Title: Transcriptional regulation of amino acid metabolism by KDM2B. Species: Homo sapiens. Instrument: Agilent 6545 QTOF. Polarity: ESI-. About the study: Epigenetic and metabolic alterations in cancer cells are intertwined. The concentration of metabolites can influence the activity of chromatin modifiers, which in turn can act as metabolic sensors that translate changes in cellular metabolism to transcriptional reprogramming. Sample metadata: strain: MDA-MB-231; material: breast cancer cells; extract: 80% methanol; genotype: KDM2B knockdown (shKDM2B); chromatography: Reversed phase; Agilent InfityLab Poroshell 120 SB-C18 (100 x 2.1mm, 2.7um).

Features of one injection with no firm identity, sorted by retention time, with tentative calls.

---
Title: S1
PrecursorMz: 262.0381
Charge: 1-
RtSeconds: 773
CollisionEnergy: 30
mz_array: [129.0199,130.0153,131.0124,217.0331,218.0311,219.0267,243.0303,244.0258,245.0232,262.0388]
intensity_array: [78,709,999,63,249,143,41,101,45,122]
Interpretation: Reads as metal adduct ion.

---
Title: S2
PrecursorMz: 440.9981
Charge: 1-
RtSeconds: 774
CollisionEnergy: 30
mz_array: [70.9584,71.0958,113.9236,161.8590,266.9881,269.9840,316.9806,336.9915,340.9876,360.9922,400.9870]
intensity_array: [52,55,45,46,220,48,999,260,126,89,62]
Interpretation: Candidate ion formulas, none certain: C15H10N2O12P- (score 0.34, explains 78%).

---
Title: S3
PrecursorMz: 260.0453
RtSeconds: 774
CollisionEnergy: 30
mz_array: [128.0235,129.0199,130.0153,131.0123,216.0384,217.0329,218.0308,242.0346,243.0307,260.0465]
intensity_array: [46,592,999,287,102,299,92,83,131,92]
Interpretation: Unassigned.

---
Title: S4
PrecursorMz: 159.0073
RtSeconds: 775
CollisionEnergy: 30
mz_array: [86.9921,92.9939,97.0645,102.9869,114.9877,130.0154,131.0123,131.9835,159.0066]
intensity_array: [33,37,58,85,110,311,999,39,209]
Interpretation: Ion C9H3O3-, likely [M-H]- of C9H4O3; structure open.

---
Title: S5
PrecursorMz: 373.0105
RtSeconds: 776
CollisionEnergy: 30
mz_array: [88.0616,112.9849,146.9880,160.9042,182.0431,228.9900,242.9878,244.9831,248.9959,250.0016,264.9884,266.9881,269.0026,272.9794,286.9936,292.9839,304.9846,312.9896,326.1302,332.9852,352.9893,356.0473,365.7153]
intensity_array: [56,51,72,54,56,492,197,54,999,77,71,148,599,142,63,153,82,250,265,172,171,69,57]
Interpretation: Reads as metal adduct ion.

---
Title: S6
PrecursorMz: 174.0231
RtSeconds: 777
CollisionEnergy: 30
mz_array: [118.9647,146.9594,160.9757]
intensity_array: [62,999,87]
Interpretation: Reads as inorganic or metal-containing ion.

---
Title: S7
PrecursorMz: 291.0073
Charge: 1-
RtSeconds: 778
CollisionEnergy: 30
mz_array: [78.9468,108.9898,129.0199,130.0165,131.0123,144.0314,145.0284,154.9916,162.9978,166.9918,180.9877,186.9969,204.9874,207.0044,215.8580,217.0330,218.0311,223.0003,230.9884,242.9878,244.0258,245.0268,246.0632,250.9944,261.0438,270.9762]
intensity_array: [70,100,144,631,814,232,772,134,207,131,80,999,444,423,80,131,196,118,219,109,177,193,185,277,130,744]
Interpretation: Candidate ion formulas, none certain: C10H6F3N2O3S- (score 0.61, explains 63%). The first would be C10H7F3N2O3S as [M-H]-. Under C10H6F3N2O3S-: assigned ions: 166.9918 C3H4FN2O3S-, 108.9898 C3F3O-.

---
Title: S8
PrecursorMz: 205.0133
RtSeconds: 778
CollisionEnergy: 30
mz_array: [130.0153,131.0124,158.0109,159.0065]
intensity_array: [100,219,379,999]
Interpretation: Tentative composition C10H5O5-. Another ion of the same compound would help confirm this.

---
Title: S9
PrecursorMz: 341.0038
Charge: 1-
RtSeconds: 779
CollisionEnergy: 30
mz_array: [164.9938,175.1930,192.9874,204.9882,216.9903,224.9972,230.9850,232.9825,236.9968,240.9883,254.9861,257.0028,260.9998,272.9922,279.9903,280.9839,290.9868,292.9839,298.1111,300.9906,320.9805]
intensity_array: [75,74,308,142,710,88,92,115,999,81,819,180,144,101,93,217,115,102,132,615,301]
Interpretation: Reads as metal adduct ion.

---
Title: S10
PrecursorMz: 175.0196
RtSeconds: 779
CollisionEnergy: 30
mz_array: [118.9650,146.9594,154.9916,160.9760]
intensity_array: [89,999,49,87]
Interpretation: Reads as inorganic or metal-containing ion.

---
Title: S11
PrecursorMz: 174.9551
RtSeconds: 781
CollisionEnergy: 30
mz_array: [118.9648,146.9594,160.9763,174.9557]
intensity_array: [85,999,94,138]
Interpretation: Likely calcium adduct ion: CaC3H3O6-. A better scan would help confirm this.

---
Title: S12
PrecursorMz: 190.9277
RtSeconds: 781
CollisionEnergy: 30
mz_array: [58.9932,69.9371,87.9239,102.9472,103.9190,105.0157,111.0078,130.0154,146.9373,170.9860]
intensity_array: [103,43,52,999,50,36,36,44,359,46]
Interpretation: Reads as inorganic or metal-containing ion.

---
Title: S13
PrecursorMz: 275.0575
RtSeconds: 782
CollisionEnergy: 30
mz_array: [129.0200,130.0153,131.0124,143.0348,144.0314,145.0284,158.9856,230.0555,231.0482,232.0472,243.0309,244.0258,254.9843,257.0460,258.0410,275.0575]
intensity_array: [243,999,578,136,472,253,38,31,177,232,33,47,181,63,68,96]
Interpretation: Likely nickel adduct ion: NiC12H15N3O-.

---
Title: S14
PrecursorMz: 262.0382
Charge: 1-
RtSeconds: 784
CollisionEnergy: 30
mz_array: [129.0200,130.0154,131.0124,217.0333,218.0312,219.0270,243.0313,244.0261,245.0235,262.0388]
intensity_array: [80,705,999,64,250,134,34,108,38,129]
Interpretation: Reads as metal adduct ion.

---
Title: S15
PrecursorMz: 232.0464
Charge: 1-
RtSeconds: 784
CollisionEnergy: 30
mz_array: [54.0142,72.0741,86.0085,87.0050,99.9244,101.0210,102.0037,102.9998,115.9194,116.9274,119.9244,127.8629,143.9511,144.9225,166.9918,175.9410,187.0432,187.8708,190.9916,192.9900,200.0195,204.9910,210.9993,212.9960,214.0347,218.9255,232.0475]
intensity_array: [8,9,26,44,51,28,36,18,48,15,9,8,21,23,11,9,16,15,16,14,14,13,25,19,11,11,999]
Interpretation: Precursor loses H2O to 214.0347, CH4O to 200.0195.
